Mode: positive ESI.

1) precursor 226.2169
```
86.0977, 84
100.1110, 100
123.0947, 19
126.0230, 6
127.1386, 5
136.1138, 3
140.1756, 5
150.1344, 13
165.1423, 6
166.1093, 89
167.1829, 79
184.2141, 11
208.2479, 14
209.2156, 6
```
Tentative composition C14H28NO+. This scan alone may not settle the call. RT 26.3 min.

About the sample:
Mass spectrometer: LTQ Velos ETD
Sample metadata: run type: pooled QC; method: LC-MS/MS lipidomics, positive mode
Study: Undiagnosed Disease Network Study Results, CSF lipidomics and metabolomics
